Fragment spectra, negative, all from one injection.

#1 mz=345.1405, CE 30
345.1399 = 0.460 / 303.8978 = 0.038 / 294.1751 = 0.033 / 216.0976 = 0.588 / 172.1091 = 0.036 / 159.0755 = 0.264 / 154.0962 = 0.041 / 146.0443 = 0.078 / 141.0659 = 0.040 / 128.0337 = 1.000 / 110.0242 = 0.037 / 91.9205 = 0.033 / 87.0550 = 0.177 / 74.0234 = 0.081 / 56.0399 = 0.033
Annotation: Neutral losses: C5H7NO3 to 216.0976. Fragments with one fitting formula: 159.0755 C6H11N2O3-, 128.0337 C5H6NO3-, 87.0550 C3H7N2O-, 74.0234 C2H4NO2-. Tentative formulas, best first: C13H21N4O7- (84% of fragment height). RT = 9.1 min

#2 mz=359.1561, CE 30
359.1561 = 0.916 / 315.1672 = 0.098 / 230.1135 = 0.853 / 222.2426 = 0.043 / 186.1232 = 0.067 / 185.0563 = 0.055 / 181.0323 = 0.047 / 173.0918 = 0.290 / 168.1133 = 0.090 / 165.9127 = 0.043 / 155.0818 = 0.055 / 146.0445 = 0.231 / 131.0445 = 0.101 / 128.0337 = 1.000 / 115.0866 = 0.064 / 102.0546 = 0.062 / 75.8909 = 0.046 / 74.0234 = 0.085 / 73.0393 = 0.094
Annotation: Neutral losses: C5H7NO3 to 230.1135. Fragments with one fitting formula: 128.0337 C5H6NO3-, 115.0866 C5H11N2O-, 102.0546 C4H8NO2-, 74.0234 C2H4NO2-, 73.0393 C2H5N2O-. Tentative formulas, best first: C12H28N2O8P- (90% of fragment height). RT = 8.6 min

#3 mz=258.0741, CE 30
233.0904 = 0.094 / 222.0972 = 1.000 [C8H16NO6-] / 101.6351 = 0.091 / 76.2135 = 0.091 / 59.0122 = 0.087 [C2H3O2-]
Annotation: C8H17ClNO6-; most likely C8H17NO6 as [M+Cl]-. No structure assigned. Another ion of the same compound would help confirm this. (p = 0.90). RT = 7.7 min

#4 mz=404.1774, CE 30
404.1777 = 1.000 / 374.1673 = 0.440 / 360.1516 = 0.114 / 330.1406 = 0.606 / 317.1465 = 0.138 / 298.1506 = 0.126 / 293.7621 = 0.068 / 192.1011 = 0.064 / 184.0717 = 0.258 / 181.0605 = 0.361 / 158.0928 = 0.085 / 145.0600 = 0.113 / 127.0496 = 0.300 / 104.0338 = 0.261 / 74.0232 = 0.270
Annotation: Fragments with one fitting formula: 145.0600 C5H9N2O3-, 127.0496 C5H7N2O2-, 104.0338 C3H6NO3-, 74.0232 C2H4NO2-. Commonly read as 74.0232 (glycinate), though other structures fit. RT = 9.6 min

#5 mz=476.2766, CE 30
476.2767 = 1.000 [C23H43NO7P- precursor] / 402.2400 = 0.083 [C20H37NO5P-] / 171.0049 = 0.524 [C3H8O6P-] / 152.9943 = 0.426 [C3H6O5P-] / 96.9678 = 0.056 [H2O4P-] / 78.9574 = 0.852 [O3P-] / 52.9189 = 0.034
Annotation: Likely GP-NAE 18:2, CCCCCC=CCC=CCCCCCCCC(=O)NCCOP(=O)(O)OCC(O)CO or a close isomer (C23H44NO7P, [M-H]-). Likely class: Glycerophospholipids. (p = 0.78). RT = 5.6 min.
Chance of each structure for C23H44NO7P [M-H]-: GP-NAE 18:2, CCCCCC=CCC=CCCCCCCCC(=O)NCCOP(=O)(O)OCC(O)CO 0.78; something else 0.22

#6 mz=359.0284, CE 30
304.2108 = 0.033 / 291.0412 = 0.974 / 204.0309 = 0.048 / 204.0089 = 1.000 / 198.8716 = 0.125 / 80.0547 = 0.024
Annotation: Tentative formulas, best first: C9H16N2O9PS- (76% of fragment height). RT = 7.7 min

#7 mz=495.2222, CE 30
495.2219 = 0.119 [C25H35O10- precursor] / 319.1901 = 1.000 [C19H27O4-] / 193.0339 = 0.072 [C6H9O7-] / 175.0236 = 0.151 [C6H7O6-] / 113.0229 = 0.310 [C5H5O3-] / 95.0121 = 0.040 / 85.0278 = 0.117 [C4H5O2-] / 75.0072 = 0.021 / 71.0121 = 0.025 / 59.0122 = 0.056 [C2H3O2-]
Annotation: C25H35O10-; most likely C25H36O10 as [M-H]-. No structure assigned. (p = 0.84). RT = 6.9 min

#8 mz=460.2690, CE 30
460.2687 = 1.000 [C26H38NO6- precursor] / 398.2668 = 0.029 [C25H36NO3-] / 335.1748 = 0.014 / 314.1010 = 0.018 / 279.7572 = 0.021 / 265.2941 = 0.019 / 237.0968 = 0.018 / 74.0231 = 0.404 [C2H4NO2-]
Annotation: Ion formula probably C26H38NO6-. (p = 0.71). RT = 5.9 min

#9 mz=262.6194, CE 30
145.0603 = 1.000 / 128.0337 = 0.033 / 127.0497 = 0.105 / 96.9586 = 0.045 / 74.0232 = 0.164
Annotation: No confident match or formula. The spectrum may be mixed. RT = 6.0 min

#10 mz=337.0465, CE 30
316.3140 = 0.099 / 291.0399 = 0.799 [C11H12N2NaO4S-] / 204.0088 = 1.000 [C8H7NNaO2S-] / 176.1855 = 0.092 / 150.0134 = 0.097 / 54.0838 = 0.085
Annotation: Ion formula probably C12H14N2NaO6S-. Another ion of the same compound would help confirm this. (p = 0.81). RT = 7.7 min

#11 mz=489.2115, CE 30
489.2086 = 1.000 [C26H33O9- precursor] / 464.1719 = 0.052 / 367.7299 = 0.050 / 304.2041 = 0.069 / 130.8707 = 0.054 / 113.0230 = 0.299 [C5H5O3-] / 85.0279 = 0.287 [C4H5O2-] / 75.0073 = 0.269 [C2H3O3-] / 73.8753 = 0.049 / 71.0123 = 0.101 [C3H3O2-] / 69.9496 = 0.041 / 59.0123 = 0.052 [C2H3O2-]
Annotation: Ion formula probably C26H33O9-. (p = 0.51). RT = 6.1 min

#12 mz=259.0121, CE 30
259.0121 = 1.000 [C6H11O9S- precursor] / 191.0540 = 0.035 / 163.0582 = 0.019 / 158.0910 = 0.017 / 97.1275 = 0.016 / 96.9585 = 0.119 [HO4S-]
Annotation: C6H11O9S-; most likely C6H12O9S as [M-H]-. No structure assigned. (p = 0.73). RT = 9.2 min.
Chance of each structure for C6H12O9S [M-H]-: 3-O-sulfo-galactopyranose, O=S(=O)(O)OC1C(O)C(O)OC(CO)C1O 0.27; galactose 6-sulfate, O=S(=O)(O)OCC1OC(O)C(O)C(O)C1O 0.14; 4-(Hydrogen sulfate)-galactopyranose, O=S(=O)(O)OC1C(CO)OC(O)C(O)C1O 0.08; O=CC(OS(=O)(=O)O)C(O)C(O)C(O)CO 0.05; something else 0.46

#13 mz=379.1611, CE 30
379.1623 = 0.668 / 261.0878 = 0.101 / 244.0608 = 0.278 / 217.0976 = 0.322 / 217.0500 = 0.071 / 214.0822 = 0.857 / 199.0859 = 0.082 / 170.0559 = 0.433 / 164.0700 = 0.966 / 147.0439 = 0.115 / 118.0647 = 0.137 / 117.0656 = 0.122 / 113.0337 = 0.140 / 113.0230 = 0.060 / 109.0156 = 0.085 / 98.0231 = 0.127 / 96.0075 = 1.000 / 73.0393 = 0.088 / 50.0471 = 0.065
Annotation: Fragments with one fitting formula: 118.0647 C8H8N-, 113.0337 C4H5N2O2-, 113.0230 C5H5O3-, 73.0393 C2H5N2O-. Tentative formulas, best first: C17H23N4O6- (97% of fragment height). RT = 8.3 min

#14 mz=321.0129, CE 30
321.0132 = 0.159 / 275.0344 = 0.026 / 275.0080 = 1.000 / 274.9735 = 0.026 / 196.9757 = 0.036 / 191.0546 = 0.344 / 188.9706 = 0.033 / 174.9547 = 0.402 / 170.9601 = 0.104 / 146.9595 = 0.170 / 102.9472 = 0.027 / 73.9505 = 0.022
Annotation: Neutral losses: C6H10O4 to 174.9547. Tentative formulas, best first: C8H11N4O6P2- (82% of fragment height). RT = 10.5 min

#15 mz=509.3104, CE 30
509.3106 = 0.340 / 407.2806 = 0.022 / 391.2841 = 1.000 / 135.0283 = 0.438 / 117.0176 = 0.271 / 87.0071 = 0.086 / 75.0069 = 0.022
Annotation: Tentative formulas, best first: C28H45O8- (75% of fragment height). Top candidate: [M-H]- of C28H46O8. Assuming C28H45O8-: assigned ions: 391.2841 C24H39O4-, 135.0283 C4H7O5-, 117.0176 C4H5O4-, 87.0071 C3H3O3-. RT = 5.9 min

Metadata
Sample origin: Homo sapiens
Acquired on: Thermo Q Exactive Plus Orbitrap
Study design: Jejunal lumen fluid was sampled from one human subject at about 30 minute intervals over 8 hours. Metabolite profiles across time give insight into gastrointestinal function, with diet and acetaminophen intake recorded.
Sample metadata: time: time point 16; material: jejunum lumen supernatant; method: HILIC, negative mode; factor: Time point 16
Study: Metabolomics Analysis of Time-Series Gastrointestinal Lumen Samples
